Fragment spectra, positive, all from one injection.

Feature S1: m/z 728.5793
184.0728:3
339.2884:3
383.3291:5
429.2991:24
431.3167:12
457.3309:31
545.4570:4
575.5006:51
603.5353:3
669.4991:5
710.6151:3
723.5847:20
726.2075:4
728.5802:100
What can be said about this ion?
Ion formula probably C45H78NO6+. It comes off at 8.8 min.
Fragment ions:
728.5802: C45H78NO6+ precursor
603.5353: C39H71O4+
575.5006: C37H67O4+
545.4570: C35H61O4+
457.3309: C29H45O4+
431.3167: C27H43O4+
429.2991: C27H41O4+
383.3291: C27H43O+
339.2884: C21H39O3+

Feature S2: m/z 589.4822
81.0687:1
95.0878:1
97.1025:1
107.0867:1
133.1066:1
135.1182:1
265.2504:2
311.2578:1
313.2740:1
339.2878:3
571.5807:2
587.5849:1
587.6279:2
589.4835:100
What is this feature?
Ion formula probably C37H65O5+. It comes off at 9.2 min.

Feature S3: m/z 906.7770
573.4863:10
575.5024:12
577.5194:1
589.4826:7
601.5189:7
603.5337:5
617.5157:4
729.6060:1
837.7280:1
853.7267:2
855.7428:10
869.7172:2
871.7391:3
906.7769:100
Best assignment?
Ion formula probably C55H104NO8+. Estimated probability 0.56. It comes off at 9.1 min.
Fragment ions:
906.7769: C55H104NO8+ precursor
871.7391: C55H99O7+
853.7267: C55H97O6+
617.5157: C39H69O5+
603.5337: C39H71O4+
601.5189: C39H69O4+
589.4826: C37H65O5+
577.5194: C37H69O4+
575.5024: C37H67O4+
573.4863: C37H65O4+

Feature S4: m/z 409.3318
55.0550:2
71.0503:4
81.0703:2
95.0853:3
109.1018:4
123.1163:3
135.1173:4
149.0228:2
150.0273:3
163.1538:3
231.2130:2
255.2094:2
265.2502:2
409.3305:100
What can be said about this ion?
Ion formula probably C25H45O4+. It comes off at 8.9 min.

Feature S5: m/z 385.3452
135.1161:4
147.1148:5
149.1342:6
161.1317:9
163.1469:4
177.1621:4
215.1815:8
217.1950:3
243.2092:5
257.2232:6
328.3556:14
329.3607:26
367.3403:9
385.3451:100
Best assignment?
The ion is C27H45O+. It comes off at 8.9 min.

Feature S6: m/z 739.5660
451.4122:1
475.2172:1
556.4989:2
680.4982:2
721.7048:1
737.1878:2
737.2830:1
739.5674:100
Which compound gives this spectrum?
Ion formula probably C45H80KO5+. This ion alone may not settle the call. It comes off at 8.8 min.

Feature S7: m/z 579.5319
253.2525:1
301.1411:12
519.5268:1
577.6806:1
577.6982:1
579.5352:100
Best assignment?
Candidate ion formulas, none certain: C37H71O4+ (score 0.18, explains 65%). It comes off at 8.8 min.

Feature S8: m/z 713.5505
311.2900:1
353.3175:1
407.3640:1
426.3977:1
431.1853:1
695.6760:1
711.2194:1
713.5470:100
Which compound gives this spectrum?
Ion formula probably C41H78O7P+. This scan alone may not settle the call. It comes off at 8.7 min.

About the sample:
Sample origin: Homo sapiens
Sample: dose: 200 uM; method: QTOF positive mode; material: cells; medium: delipidated serum DMEM; time: 24 h; treatment: oleic acid; genotype: empty vector; strain: Huh7 Lok cell line
Data set: Metabolomics Workbench ST000685 - GNPS - Lipidomics analysis for human liver cell lines
